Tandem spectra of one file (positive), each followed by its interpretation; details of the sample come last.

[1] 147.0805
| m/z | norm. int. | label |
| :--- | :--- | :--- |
| 91.0537 | 797 | C7H7+ (C3H4O lost) |
| 93.0693 | 67 | C7H9+ (C3H2O lost) |
| 95.0486 | 71 | C6H7O+ (C4H4 lost) |
| 103.0536 | 147 | C8H7+ (C2H4O lost) |
| 104.0615 | 175 | C8H8+• |
| 105.0443 | 19 |  |
| 109.0641 | 23 |  |
| 115.0537 | 89 | C9H7+ (CH4O lost) |
| 117.0694 | 252 | C9H9+ (CH2O lost) |
| 119.0850 | 999 | C9H11+ (CO lost) |
| 137.0958 | 22 |  |
| 147.0799 | 67 | precursor |
Annotation: [M+H-H2O]+ of C10H12O2; best candidate, uncertain: 2,4,6-trimethylbenzoic acid, Cc1cc(C)c(C(=O)O)c(C)c1. Likely class: Benzene and substituted derivatives. RT 12.6 min.
Possible structures for C10H12O2 [M+H-H2O]+ (probability): 2,4,6-trimethylbenzoic acid, Cc1cc(C)c(C(=O)O)c(C)c1 0.53; something else 0.47

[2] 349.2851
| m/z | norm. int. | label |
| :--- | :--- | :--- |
| 107.9064 | 43 |  |
| 122.8890 | 41 |  |
| 123.1164 | 204 | C9H15+ |
| 152.8455 | 35 |  |
| 276.1957 | 999 | C17H26NO2+ (C4H11N lost) |
| 349.2856 | 75 | precursor |
Annotation: Likely formula C21H36N2O2 ([M+H]+, ion C21H37N2O2+). RT 12.6 min.

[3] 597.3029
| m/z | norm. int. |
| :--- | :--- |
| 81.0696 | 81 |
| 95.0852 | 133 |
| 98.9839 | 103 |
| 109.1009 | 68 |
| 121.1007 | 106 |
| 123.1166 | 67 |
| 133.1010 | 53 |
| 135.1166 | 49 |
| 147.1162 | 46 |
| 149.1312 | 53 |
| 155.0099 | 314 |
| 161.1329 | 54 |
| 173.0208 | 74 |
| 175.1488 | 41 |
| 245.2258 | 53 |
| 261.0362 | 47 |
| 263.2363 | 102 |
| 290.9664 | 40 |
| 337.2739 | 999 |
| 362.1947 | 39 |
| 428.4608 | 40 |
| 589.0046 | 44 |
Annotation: The ion is C27H50O12P+. RT 12.7 min.

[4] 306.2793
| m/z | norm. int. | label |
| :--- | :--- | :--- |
| 81.0695 | 65 | C6H9+ |
| 98.0597 | 121 | C5H8NO+ |
| 122.0478 | 34 |  |
| 130.9178 | 31 |  |
| 219.1743 | 80 | C15H23O+ (C5H13N lost) |
| 242.7652 | 35 |  |
| 299.2979 | 33 |  |
| 306.2789 | 999 | precursor |
Annotation: Tentatively the lipid FA 16:2 amide of pyrrolidine (C20H35NO, [M+H]+). RT 12.7 min.

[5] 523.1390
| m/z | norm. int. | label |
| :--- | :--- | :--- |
| 255.0649 | 225 | C15H11O4+ |
| 269.0805 | 999 | C16H13O4+ |
| 269.1054 | 19 |  |
| 355.0962 | 19 |  |
| 383.0911 | 914 | C24H15O5+ |
| 384.0990 | 759 | C24H16O5+• |
| 387.0492 | 26 |  |
| 387.0898 | 15 |  |
| 388.0951 | 20 |  |
| 523.1382 | 392 | precursor |
Annotation: Tentative composition C31H23O8+. RT 12.7 min.

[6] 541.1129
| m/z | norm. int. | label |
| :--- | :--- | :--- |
| 121.0279 | 999 | C7H5O2+ |
| 149.0590 | 20 |  |
| 189.0426 | 14 |  |
| 202.7984 | 15 |  |
| 219.8019 | 13 |  |
| 257.0434 | 24 |  |
| 281.0766 | 14 |  |
| 285.0392 | 165 | C15H9O6+ |
| 347.3220 | 13 |  |
| 359.0557 | 15 |  |
| 387.0493 | 106 |  |
| 402.0730 | 61 |  |
| 403.0812 | 281 |  |
| 405.0605 | 40 |  |
| 432.0679 | 14 |  |
| 523.1030 | 90 |  |
Annotation: Likely formula C30H20O10 ([M+H]+, ion C30H21O10+). RT 12.7 min.

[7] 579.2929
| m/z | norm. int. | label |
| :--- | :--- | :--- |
| 81.0694 | 140 | C6H9+ |
| 95.0851 | 163 | C7H11+ |
| 98.9838 | 235 | H4O4P+ |
| 107.0851 | 47 | C8H11+ |
| 109.1008 | 83 | C8H13+ |
| 121.1007 | 74 | C9H13+ |
| 123.1163 | 77 | C9H15+ |
| 133.1009 | 66 | C10H13+ |
| 135.1168 | 44 | C10H15+ |
| 137.1321 | 54 | C10H17+ |
| 147.1165 | 65 | C11H15+ |
| 149.1322 | 44 | C11H17+ |
| 151.1479 | 49 | C11H19+ |
| 155.0102 | 999 | C3H8O5P+ |
| 161.1323 | 69 | C12H17+ |
| 163.1486 | 42 |  |
| 175.1480 | 51 | C13H19+ |
| 243.0272 | 46 | C13H7O5+ |
| 245.2271 | 126 |  |
| 263.2378 | 176 |  |
| 337.2749 | 328 |  |
| 547.1083 | 44 |  |
Annotation: Tentative composition C27H48O11P+. Likely class: Glycerophospholipids. RT 12.8 min.

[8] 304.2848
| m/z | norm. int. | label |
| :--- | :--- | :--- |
| 86.0596 | 12 |  |
| 88.0752 | 122 | C4H10NO+ |
| 118.0856 | 45 | C5H12NO2+ |
| 122.0806 | 57 | C4H12NO3+ |
| 242.2485 | 22 |  |
| 256.2634 | 999 | C16H34NO+ (CH4O2 lost) |
| 286.2737 | 44 | C17H36NO2+ (H2O lost) |
| 304.2846 | 180 | precursor |
Annotation: Tentatively N,N-bis(2-hydroxyethyl)tridecan-1-amine oxide, CCCCCCCCCCCCC[N+]([O-])(CCO)CCO or a related isomer (C17H37NO3, [M+H]+). RT 12.9 min.
Possible structures for C17H37NO3 [M+H]+ (probability): N,N-bis(2-hydroxyethyl)tridecan-1-amine oxide, CCCCCCCCCCCCC[N+]([O-])(CCO)CCO 0.67; something else 0.33

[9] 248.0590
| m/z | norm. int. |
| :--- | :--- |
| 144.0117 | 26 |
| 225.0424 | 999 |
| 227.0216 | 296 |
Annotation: Likely siloxane background ion. A better scan would help confirm this. RT 13.3 min.

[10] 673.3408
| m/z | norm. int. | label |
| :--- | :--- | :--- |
| 129.9581 | 50 |  |
| 130.9481 | 49 |  |
| 160.8004 | 57 |  |
| 446.9690 | 57 |  |
| 511.2874 | 454 | C27H43O9+ |
| 673.3403 | 999 | precursor |
Annotation: Tentative composition C31H54NaO14+. A better scan would help confirm this. RT 13.3 min.

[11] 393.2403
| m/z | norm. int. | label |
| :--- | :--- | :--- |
| 83.0851 | 69 | C6H11+ |
| 85.1010 | 66 | C6H13+ |
| 95.0849 | 155 | C7H11+ |
| 98.9836 | 410 | H4O4P+ |
| 123.1159 | 229 | C9H15+ |
| 138.9438 | 52 |  |
| 155.0099 | 999 | C3H8O5P+ |
| 254.2104 | 80 |  |
| 265.0271 | 55 |  |
| 320.2582 | 453 |  |
Annotation: The ion is C19H38O6P+. Likely class: Glycerophospholipids. RT 13.4 min.

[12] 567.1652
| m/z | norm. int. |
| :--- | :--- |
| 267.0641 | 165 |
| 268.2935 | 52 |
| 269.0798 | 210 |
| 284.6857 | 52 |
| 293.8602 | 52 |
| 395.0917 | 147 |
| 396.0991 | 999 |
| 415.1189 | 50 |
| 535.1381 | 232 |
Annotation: Tentative formulas, best first: C28H32NaO9S+, score 0.23. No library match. RT 13.5 min.

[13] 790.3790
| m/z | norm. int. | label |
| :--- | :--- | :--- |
| 83.0485 | 21 |  |
| 93.0693 | 51 | C7H9+ |
| 105.0693 | 999 | C8H9+ |
| 111.0434 | 26 |  |
| 113.9621 | 16 |  |
| 119.0486 | 30 |  |
| 121.0643 | 490 | C8H9O+ |
| 129.0543 | 56 | C6H9O3+ |
| 144.1386 | 18 |  |
| 147.0647 | 114 | C6H11O4+ |
| 267.1222 | 48 | C14H19O5+ |
| 396.2420 | 19 |  |
| 410.9045 | 17 |  |
| 599.5171 | 20 |  |
Annotation: Tentative composition C44H56NO12+. Another ion of the same compound would help confirm this. RT 13.6 min.

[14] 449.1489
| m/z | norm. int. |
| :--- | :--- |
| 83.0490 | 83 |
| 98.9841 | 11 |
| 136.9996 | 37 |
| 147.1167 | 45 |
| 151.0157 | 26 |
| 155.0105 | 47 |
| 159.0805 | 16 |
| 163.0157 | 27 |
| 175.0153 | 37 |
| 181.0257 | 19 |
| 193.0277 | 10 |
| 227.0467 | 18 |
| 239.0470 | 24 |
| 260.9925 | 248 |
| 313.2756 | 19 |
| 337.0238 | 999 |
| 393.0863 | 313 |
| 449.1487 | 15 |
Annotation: Likely formula C19H30O8P2 ([M+H]+, ion C19H31O8P2+). RT 13.6 min.

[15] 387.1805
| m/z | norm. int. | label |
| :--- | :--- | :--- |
| 81.7673 | 51 |  |
| 105.0693 | 999 | C8H9+ |
| 158.2167 | 47 |  |
| 173.4982 | 128 |  |
| 173.5168 | 237 |  |
| 234.7651 | 53 |  |
Annotation: Likely formula C22H26O6 ([M+H]+, ion C22H27O6+). A better scan would help confirm this. RT 13.6 min.
Possible structures for C22H26O6 [M+H]+ (probability): Cc1ccc(C2OC3COC(c4ccc(C)cc4)OC3C(C(O)CO)O2)cc1 0.43; something else 0.57

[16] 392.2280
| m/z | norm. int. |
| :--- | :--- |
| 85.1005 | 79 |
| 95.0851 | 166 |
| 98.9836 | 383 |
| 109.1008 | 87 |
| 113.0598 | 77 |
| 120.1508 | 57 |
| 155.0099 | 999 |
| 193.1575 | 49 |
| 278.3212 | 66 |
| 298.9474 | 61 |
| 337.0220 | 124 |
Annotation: By mass alone: 109.1008 C8H13+, 95.0851 C7H11+, 85.1005 C6H13+. Formula: undetermined. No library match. RT 13.6 min.

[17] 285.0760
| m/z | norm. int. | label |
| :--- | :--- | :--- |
| 242.0569 | 88 | C14H10O4+• |
| 267.0644 | 25 | C16H11O4+ (H2O lost) |
| 270.0522 | 147 | C15H10O5+• |
| 285.0754 | 999 | precursor |
Annotation: Tentatively Acacetin, COc1ccc(-c2cc(=O)c3c(O)cc(O)cc3o2)cc1 or a related isomer (C16H12O5, [M+H]+). RT 13.7 min.
Possible structures for C16H12O5 [M+H]+ (probability): Acacetin, COc1ccc(-c2cc(=O)c3c(O)cc(O)cc3o2)cc1 0.21; Genkwanin, COc1cc(O)c2c(=O)cc(-c3ccc(O)cc3)oc2c1 0.08; something else 0.71

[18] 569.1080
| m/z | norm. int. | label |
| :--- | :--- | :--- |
| 121.0279 | 999 | C7H5O2+ |
| 167.0521 | 42 |  |
| 329.0273 | 172 | C16H9O8+ |
| 347.0399 | 619 |  |
| 355.0081 | 94 |  |
| 405.0639 | 46 |  |
| 431.0393 | 59 |  |
| 551.0974 | 152 |  |
Annotation: Tentative composition C31H21O11+. RT 13.7 min.
Possible structures for C31H20O11 [M+H]+ (probability): COc1cc(O)c2c(=O)cc(-c3cc(O)c(O)c(-c4c(O)cc(O)c5c(=O)cc(-c6ccc(O)cc6)oc45)c3)oc2c1 0.13; something else 0.87

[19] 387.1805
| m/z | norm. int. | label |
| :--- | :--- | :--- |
| 105.0694 | 999 | C8H9+ |
| 173.4971 | 204 |  |
| 173.5159 | 412 |  |
| 184.3473 | 48 |  |
| 210.4453 | 47 |  |
Annotation: Likely formula C22H26O6 ([M+H]+, ion C22H27O6+). A better scan would help confirm this. RT 13.8 min.
Possible structures for C22H26O6 [M+H]+ (probability): Cc1ccc(C2OC3COC(c4ccc(C)cc4)OC3C(C(O)CO)O2)cc1 0.41; something else 0.59

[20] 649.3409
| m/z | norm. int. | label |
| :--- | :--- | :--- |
| 96.0499 | 40 |  |
| 193.9874 | 37 |  |
| 329.1014 | 38 | C18H17O6+ |
| 487.2878 | 470 | C25H43O9+ |
| 649.3402 | 999 | precursor |
Annotation: Tentative composition C29H54NaO14+. RT 13.9 min.

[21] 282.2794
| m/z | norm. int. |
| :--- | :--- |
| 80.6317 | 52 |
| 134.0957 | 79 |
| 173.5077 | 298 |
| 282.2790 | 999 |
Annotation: Tentative composition C18H36NO+. Another ion of the same compound would help confirm this. RT 14.0 min.

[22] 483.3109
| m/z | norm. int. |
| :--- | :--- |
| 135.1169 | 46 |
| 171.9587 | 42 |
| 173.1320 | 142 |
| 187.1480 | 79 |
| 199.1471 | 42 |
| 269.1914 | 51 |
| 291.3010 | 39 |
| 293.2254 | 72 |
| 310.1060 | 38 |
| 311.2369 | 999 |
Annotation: The ion is C30H43O5+. RT 14.1 min.

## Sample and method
Sample origin: Sorghum bicolor
Mass spectrometer: Orbitrap Fusion
Method: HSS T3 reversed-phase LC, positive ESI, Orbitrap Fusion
Strain: accession PI56
Material: root
Dataset: Sorghum Root Metabolomics
